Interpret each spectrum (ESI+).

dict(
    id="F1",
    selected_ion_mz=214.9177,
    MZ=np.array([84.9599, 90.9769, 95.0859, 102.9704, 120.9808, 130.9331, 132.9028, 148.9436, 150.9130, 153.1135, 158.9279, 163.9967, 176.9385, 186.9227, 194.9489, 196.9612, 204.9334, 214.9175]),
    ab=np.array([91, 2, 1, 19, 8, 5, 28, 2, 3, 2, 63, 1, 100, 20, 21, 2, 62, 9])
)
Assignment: Reads as inorganic or metal-containing ion. RT 35 s.

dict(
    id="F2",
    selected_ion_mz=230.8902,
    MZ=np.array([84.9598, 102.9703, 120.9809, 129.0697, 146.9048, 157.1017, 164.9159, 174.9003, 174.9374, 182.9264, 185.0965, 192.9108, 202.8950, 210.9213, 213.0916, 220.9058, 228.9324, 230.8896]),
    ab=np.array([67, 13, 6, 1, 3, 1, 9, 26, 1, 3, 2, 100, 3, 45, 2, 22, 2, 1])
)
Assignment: Reads as inorganic or metal-containing ion. RT 35 s.

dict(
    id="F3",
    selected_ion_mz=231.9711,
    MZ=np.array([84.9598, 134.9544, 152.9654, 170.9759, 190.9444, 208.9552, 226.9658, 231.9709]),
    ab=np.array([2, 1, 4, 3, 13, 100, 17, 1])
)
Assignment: Reads as inorganic or metal-containing ion. RT 32 s.

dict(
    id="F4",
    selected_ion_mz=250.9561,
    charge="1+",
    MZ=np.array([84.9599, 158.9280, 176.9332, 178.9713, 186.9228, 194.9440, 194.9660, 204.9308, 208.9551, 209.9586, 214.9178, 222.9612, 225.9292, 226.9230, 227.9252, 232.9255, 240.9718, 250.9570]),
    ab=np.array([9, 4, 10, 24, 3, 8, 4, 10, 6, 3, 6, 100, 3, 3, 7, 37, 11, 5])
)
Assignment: Reads as inorganic or metal-containing ion. RT 33 s.

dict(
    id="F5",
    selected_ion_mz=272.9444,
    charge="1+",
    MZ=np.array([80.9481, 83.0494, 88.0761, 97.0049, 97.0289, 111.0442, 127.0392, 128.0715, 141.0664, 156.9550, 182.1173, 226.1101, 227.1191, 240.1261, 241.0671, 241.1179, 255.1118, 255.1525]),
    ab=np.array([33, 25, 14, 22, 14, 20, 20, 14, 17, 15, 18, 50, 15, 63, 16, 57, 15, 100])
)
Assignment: Reads as inorganic or metal-containing ion. A better scan would help confirm this. RT 38 s.

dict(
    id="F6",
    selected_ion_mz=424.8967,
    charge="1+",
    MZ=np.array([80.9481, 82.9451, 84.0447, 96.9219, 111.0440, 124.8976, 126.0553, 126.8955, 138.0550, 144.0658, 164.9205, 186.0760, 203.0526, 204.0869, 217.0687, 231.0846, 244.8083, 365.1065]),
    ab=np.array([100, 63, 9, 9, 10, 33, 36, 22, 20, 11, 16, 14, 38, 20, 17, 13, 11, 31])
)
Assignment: Reads as inorganic or metal-containing ion. A better scan would help confirm this. RT 38 s.

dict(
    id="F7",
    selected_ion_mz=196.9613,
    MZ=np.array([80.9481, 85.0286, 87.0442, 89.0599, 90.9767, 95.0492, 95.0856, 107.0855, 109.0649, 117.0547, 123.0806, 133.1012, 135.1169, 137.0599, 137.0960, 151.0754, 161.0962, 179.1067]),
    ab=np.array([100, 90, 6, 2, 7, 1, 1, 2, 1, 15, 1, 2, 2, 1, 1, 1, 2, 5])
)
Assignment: Reads as inorganic or metal-containing ion. A better scan would help confirm this. RT 38 s.

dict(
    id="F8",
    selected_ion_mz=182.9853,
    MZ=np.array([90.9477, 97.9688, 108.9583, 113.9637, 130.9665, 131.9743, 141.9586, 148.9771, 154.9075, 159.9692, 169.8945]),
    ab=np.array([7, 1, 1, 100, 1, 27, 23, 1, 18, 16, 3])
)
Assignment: Reads as inorganic or metal-containing ion. RT 35 s.

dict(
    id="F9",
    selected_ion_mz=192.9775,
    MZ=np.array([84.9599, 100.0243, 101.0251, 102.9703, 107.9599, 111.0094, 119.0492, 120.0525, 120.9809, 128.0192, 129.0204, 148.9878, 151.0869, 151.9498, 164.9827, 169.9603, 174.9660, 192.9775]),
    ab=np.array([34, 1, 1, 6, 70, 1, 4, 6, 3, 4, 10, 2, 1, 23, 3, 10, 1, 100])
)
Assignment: Likely calcium adduct ion: CaC3H4N3O3Na+. RT 33 s.

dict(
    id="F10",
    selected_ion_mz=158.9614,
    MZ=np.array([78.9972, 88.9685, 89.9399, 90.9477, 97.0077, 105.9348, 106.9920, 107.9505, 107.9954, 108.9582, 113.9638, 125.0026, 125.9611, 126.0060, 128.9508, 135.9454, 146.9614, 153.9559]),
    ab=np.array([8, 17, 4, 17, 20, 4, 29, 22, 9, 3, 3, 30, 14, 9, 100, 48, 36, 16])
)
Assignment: Reads as inorganic or metal-containing ion. RT 31 s.

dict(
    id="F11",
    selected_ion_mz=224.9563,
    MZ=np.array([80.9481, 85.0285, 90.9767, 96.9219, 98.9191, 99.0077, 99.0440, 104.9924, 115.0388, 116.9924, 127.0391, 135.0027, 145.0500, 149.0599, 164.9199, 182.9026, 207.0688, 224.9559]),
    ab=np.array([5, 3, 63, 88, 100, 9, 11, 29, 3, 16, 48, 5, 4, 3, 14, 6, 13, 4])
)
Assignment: Reads as inorganic or metal-containing ion. RT 37 s.

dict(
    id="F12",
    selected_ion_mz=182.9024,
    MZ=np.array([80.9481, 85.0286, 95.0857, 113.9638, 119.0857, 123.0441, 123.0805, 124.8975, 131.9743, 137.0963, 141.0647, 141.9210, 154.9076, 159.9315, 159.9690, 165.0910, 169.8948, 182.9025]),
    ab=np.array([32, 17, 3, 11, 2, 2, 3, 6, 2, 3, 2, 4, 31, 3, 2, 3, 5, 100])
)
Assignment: Reads as inorganic or metal-containing ion. A better scan would help confirm this. RT 37 s.

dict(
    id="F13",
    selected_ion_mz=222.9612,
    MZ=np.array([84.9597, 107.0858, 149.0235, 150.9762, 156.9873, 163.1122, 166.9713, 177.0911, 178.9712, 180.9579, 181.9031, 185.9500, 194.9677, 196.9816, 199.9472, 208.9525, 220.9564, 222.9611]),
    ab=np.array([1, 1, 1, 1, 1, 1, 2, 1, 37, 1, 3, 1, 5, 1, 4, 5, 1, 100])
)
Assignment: Reads as inorganic or metal-containing ion. RT 33 s.

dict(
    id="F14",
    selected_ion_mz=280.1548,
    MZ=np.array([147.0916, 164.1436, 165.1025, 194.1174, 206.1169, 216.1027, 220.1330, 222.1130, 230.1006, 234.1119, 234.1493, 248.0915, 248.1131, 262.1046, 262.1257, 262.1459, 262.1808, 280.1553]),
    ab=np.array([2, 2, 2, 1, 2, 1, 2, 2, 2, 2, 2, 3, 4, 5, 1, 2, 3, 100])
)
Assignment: Tentative composition C15H22NO4+. RT 40 s.
Peak assignments: 280.1553 C15H22NO4+ (precursor); 234.1493 C14H20NO2+; 234.1119 C13H16NO3+; 222.1130 C12H16NO3+; 220.1330 C13H18NO2+; 216.1027 C13H14NO2+; 206.1169 C12H16NO2+; 194.1174 C11H16NO2+; 164.1436 C11H18N+

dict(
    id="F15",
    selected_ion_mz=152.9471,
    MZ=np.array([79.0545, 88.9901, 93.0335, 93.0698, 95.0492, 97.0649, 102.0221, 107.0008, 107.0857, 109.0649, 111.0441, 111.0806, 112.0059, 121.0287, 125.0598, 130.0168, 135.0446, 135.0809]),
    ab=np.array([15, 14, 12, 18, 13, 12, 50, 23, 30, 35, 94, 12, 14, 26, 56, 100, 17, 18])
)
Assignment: Unknown. RT 37 s.

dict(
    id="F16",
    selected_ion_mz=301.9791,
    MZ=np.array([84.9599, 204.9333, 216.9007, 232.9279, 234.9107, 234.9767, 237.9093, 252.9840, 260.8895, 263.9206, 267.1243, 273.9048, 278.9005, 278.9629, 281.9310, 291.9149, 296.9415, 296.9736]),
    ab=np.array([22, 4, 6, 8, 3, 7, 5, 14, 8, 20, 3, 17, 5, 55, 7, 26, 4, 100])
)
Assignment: Reads as inorganic or metal-containing ion. RT 34 s.

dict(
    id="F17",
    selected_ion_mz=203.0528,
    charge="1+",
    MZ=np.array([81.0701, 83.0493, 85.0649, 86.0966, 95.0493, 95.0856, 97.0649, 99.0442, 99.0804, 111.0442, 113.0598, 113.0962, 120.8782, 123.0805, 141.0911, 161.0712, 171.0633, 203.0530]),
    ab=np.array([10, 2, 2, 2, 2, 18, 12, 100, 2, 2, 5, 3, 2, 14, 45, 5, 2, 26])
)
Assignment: Tentative composition C6H12NaO6+. A better scan would help confirm this. RT 39 s.
Peak assignments: 203.0530 C6H12NaO6+ (precursor); 99.0442 C5H7O2+

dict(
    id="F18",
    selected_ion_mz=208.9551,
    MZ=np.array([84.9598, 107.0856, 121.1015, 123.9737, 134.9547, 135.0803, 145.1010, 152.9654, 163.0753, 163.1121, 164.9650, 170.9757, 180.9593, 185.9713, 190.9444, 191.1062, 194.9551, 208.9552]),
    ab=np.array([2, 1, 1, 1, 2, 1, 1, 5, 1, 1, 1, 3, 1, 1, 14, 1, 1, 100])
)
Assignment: Reads as inorganic or metal-containing ion. A better scan would help confirm this. RT 32 s.

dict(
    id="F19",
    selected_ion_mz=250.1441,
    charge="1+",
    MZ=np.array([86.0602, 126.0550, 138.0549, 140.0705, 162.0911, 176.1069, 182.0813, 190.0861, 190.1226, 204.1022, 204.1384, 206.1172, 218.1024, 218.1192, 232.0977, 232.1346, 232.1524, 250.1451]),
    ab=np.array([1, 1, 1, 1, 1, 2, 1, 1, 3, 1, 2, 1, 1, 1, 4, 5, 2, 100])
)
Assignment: Ion formula C14H20NO3+; adduct and structure open. RT 40 s.
Peak assignments: 250.1451 C14H20NO3+ (precursor); 206.1172 C12H16NO2+; 204.1384 C13H18NO+; 204.1022 C12H14NO2+; 190.1226 C12H16NO+; 190.0861 C11H12NO2+; 182.0813 C9H12NO3+; 176.1069 C11H14NO+; 162.0911 C10H12NO+; 140.0705 C7H10NO2+; 138.0549 C7H8NO2+; 126.0550 C6H8NO2+; 86.0602 C4H8NO+

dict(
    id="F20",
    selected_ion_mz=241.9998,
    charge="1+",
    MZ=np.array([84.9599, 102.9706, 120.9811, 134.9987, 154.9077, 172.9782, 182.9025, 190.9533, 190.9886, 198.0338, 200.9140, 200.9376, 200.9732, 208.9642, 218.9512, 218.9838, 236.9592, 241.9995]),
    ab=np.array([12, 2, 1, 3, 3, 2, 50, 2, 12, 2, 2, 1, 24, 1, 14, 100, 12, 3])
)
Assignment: Reads as inorganic or metal-containing ion. RT 35 s.

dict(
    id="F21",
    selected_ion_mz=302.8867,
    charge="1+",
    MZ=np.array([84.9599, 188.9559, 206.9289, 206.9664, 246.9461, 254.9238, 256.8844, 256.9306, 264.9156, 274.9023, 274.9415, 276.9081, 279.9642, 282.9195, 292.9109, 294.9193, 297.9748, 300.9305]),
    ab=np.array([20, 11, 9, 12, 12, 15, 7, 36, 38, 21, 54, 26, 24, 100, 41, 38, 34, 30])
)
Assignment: Reads as inorganic or metal-containing ion. RT 34 s.

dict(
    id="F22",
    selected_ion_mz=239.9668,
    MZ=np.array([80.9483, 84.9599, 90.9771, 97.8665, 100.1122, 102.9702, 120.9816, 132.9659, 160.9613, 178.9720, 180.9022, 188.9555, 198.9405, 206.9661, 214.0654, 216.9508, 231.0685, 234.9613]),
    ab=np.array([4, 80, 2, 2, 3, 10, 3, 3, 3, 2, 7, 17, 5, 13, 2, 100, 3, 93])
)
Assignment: Reads as inorganic or metal-containing ion. RT 36 s.

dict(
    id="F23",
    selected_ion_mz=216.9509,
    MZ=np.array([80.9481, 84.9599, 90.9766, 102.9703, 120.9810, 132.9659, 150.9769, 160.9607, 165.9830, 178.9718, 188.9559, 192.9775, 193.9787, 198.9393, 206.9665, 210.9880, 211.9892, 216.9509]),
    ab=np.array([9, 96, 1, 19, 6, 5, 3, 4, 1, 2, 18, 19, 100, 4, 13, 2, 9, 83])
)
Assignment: Reads as inorganic or metal-containing ion. RT 35 s.

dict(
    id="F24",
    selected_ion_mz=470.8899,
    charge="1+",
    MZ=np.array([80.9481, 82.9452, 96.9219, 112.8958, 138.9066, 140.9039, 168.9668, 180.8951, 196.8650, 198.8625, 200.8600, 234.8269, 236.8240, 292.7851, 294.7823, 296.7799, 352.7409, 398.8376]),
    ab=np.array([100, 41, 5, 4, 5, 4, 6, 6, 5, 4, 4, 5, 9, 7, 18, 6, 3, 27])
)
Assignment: Reads as inorganic or metal-containing ion. RT 37 s.

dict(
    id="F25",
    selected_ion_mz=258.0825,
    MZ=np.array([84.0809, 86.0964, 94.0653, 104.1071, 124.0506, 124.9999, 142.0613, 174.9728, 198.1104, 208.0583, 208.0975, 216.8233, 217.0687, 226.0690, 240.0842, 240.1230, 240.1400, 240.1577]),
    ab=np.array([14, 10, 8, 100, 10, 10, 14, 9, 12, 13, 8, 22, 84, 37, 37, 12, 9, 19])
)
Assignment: Small ions: 142.0613 C5H8N3O2+, 124.0506 C5H6N3O+. RT 38 s.

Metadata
Source given for the study: environmental samples
MS platform: Q Exactive
Preparation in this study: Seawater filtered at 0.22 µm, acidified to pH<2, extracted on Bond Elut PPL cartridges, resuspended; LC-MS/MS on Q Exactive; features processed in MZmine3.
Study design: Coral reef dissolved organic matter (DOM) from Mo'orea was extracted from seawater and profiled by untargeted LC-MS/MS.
Setting: coral reef, Mo'orea
Material: seawater DOM (PPL extract)
Method: Q Exactive LC-MS/MS, PPL extract
Project: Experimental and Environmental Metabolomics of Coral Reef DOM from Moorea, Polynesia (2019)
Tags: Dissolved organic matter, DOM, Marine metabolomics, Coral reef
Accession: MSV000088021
